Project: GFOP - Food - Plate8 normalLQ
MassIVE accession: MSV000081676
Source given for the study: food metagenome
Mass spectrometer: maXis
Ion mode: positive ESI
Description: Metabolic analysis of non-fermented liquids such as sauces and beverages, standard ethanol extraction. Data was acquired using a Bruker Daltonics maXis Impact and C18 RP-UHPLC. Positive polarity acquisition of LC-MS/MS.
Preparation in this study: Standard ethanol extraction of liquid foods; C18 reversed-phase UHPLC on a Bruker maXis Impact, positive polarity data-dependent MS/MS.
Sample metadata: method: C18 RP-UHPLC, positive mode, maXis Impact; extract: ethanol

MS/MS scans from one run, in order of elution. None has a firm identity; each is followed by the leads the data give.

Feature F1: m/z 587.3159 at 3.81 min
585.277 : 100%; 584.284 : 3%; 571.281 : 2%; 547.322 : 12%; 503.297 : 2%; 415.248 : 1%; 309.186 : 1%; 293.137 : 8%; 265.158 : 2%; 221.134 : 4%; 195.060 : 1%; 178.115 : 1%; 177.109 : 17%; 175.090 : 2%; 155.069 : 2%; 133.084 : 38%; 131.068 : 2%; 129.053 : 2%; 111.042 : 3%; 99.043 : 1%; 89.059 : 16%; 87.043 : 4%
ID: Ion formula probably C29H43N6O7+. This spectrum alone may not be enough to confirm it.

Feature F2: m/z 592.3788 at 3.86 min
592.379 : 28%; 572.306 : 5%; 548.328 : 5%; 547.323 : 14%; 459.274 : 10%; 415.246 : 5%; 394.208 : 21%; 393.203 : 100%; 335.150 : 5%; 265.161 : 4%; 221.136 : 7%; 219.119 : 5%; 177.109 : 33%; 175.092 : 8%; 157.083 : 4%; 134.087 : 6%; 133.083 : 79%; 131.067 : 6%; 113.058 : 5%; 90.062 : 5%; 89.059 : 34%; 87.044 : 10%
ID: Mass differences fit C2H7N to 547.323. Low-mass fragments fit 89.059 C4H9O2+, 87.044 C4H7O2+. Possible markers: 89.059 (polyethylene glycol unit).

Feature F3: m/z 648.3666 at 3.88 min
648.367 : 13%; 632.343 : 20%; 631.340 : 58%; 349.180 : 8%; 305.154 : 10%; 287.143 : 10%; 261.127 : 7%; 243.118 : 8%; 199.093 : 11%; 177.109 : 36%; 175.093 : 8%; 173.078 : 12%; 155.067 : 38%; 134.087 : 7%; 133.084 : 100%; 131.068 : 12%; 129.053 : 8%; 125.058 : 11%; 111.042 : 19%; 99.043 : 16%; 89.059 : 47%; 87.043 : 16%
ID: Mass differences fit NH3 to 631.340. Low-mass fragments fit 89.059 C4H9O2+, 87.043 C4H7O2+. Possible markers: 89.059 (polyethylene glycol unit).

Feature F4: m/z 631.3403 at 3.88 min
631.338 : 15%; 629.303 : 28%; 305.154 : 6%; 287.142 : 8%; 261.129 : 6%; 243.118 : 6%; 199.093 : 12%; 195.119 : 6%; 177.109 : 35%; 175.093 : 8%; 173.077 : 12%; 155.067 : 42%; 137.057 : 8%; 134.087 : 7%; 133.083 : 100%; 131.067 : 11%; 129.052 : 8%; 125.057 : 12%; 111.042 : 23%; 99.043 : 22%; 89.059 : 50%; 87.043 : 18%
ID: Low-mass fragments fit 89.059 C4H9O2+, 87.043 C4H7O2+. Possible markers: 89.059 (polyethylene glycol unit).

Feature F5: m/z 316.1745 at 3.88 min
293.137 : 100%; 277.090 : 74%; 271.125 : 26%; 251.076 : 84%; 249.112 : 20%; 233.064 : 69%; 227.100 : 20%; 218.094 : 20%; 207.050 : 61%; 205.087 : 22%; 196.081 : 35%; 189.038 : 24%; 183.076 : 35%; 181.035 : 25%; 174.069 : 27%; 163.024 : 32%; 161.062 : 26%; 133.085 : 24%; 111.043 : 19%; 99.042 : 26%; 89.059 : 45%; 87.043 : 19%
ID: Low-mass fragments fit 89.059 C4H9O2+, 87.043 C4H7O2+. Possible markers: 89.059 (polyethylene glycol unit).

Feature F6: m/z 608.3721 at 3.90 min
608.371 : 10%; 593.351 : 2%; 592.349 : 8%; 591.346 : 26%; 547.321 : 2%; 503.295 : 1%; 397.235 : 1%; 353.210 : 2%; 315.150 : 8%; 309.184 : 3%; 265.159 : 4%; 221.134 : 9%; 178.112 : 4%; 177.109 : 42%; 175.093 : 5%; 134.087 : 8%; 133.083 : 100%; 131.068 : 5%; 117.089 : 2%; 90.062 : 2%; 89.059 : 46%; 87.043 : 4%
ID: Mass differences fit NH3 to 591.346. Low-mass fragments fit 89.059 C4H9O2+. Possible markers: 89.059 (polyethylene glycol unit).

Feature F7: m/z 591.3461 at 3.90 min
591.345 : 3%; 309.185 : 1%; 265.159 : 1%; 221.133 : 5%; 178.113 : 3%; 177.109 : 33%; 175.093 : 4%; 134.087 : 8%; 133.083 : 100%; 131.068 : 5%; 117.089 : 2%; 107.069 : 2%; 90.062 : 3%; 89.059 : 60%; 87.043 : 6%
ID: Low-mass fragments fit 89.059 C4H9O2+, 87.043 C4H7O2+. Possible markers: 89.059 (polyethylene glycol unit).

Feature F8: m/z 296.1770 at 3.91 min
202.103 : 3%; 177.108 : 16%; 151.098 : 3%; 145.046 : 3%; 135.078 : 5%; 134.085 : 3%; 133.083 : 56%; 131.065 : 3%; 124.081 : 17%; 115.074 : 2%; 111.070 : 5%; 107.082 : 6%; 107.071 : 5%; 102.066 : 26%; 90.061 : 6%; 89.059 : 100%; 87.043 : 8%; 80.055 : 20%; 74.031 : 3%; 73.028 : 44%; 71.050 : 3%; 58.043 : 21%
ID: Low-mass fragments fit 89.059 C4H9O2+, 87.043 C4H7O2+, 73.028 C3H5O2+. Possible markers: 89.059 (polyethylene glycol unit).

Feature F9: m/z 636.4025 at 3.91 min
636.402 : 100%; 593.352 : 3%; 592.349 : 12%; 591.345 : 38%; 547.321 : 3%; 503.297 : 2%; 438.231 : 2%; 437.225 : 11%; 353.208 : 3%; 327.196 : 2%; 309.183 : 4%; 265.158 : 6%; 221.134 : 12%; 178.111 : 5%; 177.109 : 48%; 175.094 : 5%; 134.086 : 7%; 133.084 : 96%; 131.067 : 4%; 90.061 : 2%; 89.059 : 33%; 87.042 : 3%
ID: Mass differences fit C2H7N to 591.345. Low-mass fragments fit 89.059 C4H9O2+. Possible markers: 89.059 (polyethylene glycol unit).

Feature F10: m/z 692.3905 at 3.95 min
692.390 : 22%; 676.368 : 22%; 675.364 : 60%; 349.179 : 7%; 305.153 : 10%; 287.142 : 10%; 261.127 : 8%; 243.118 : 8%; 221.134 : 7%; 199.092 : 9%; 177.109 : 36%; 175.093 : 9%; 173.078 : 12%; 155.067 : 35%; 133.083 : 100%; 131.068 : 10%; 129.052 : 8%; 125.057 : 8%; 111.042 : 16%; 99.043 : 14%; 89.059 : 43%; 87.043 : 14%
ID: Mass differences fit NH3 to 675.364. Low-mass fragments fit 89.059 C4H9O2+, 87.043 C4H7O2+. Possible markers: 89.059 (polyethylene glycol unit).

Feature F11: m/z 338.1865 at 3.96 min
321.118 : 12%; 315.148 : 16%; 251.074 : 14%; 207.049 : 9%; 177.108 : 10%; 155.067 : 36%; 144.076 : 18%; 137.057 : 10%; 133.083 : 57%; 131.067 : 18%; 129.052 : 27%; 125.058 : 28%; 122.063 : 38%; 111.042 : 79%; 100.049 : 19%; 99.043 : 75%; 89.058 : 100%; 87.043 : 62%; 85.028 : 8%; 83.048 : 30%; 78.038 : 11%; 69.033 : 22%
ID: Low-mass fragments fit 144.076 C5H10N3O2+, 89.058 C4H9O2+, 87.043 C4H7O2+. Possible markers: 89.058 (polyethylene glycol unit).

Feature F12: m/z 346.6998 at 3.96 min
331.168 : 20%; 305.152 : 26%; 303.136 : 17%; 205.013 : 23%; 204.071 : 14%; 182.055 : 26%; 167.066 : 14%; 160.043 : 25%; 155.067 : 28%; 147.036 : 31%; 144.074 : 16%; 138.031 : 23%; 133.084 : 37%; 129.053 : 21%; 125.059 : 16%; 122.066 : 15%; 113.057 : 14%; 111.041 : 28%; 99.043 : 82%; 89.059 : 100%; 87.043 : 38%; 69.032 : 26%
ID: Low-mass fragments fit 89.059 C4H9O2+, 87.043 C4H7O2+. Possible markers: 89.059 (polyethylene glycol unit).

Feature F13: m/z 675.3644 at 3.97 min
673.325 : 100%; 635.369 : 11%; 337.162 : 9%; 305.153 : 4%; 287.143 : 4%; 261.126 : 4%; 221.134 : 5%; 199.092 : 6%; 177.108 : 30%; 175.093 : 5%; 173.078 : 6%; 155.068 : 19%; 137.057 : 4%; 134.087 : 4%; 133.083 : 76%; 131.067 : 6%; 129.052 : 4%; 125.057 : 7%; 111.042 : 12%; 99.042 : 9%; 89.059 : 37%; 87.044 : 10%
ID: Low-mass fragments fit 89.059 C4H9O2+, 87.044 C4H7O2+. Possible markers: 89.059 (polyethylene glycol unit).

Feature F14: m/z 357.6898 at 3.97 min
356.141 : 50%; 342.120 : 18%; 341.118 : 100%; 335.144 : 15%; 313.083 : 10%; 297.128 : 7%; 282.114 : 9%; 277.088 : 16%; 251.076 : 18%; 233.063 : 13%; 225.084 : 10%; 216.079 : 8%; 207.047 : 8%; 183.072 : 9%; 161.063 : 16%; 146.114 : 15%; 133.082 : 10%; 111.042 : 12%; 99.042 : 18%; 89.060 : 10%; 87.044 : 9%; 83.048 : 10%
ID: Low-mass fragments fit 89.060 C4H9O2+, 87.044 C4H7O2+.

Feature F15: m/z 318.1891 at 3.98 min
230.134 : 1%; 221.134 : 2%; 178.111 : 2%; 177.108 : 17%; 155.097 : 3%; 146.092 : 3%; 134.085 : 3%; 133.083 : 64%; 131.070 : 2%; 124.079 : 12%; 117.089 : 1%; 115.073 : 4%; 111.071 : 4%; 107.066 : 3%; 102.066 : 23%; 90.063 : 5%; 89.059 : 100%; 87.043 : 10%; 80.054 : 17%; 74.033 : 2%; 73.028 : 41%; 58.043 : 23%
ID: Low-mass fragments fit 89.059 C4H9O2+, 87.043 C4H7O2+, 73.028 C3H5O2+. Possible markers: 89.059 (polyethylene glycol unit).

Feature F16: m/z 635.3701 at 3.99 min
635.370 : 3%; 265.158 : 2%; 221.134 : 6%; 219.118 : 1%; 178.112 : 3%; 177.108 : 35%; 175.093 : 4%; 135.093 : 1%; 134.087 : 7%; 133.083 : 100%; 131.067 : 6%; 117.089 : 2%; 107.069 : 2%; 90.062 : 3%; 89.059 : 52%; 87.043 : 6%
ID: Low-mass fragments fit 89.059 C4H9O2+, 87.043 C4H7O2+. Possible markers: 89.059 (polyethylene glycol unit).

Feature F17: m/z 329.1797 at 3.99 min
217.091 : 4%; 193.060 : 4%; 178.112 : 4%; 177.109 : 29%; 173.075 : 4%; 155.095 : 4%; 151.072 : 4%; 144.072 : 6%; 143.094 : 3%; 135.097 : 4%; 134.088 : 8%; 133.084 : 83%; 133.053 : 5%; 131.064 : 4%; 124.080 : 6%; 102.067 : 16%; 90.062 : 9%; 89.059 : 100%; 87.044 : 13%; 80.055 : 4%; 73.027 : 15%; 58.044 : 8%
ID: Low-mass fragments fit 89.059 C4H9O2+, 87.044 C4H7O2+, 73.027 C3H5O2+. Possible markers: 89.059 (polyethylene glycol unit).

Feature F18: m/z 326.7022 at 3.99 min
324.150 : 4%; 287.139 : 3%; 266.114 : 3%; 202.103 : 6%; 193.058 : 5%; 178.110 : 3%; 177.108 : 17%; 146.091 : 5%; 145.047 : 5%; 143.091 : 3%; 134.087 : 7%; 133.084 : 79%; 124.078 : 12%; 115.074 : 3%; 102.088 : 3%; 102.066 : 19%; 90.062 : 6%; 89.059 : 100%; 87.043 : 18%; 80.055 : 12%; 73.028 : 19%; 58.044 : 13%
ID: Low-mass fragments fit 89.059 C4H9O2+, 87.043 C4H7O2+, 73.028 C3H5O2+. Possible markers: 89.059 (polyethylene glycol unit).

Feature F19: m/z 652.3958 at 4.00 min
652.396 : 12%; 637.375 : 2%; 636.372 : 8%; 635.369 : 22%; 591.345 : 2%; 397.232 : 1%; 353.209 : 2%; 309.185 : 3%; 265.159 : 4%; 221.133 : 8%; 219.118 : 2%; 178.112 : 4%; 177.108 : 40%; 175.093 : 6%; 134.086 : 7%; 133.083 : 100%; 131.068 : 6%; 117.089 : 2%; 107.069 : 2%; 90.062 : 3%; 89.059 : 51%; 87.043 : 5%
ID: Mass differences fit NH3 to 635.369. Low-mass fragments fit 89.059 C4H9O2+, 87.043 C4H7O2+. Possible markers: 89.059 (polyethylene glycol unit).

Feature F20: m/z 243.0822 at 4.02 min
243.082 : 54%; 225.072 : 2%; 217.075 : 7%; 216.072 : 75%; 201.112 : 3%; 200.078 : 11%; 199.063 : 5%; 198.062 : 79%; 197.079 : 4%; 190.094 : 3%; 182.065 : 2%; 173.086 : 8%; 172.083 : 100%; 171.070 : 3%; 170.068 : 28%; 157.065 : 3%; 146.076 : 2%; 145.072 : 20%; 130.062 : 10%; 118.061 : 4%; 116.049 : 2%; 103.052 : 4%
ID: Mass differences fit HCN to 216.072, HNCO to 200.078, CH3NO to 198.062.

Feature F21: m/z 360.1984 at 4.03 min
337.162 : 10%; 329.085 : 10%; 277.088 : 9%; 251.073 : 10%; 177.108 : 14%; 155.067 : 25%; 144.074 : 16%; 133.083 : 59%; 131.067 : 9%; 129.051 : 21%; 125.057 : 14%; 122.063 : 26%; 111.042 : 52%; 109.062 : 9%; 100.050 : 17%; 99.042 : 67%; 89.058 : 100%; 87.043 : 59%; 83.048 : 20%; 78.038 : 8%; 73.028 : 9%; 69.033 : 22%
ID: Low-mass fragments fit 100.050 C3H6N3O+, 87.043 C4H7O2+, 73.028 C3H5O2+.

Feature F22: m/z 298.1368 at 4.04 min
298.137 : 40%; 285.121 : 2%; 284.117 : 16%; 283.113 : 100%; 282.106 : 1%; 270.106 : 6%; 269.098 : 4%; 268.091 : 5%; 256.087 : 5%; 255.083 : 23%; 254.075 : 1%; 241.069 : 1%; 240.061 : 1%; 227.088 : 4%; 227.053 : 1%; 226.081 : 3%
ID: Ranked ion formulas (unconfirmed): C17H20N3S+, score 0.63. If right, neutral C17H19N3S, [M+H]+. Under C17H20N3S+: fragments: 270.106 C15H16N3S+, 268.091 C15H14N3S+.
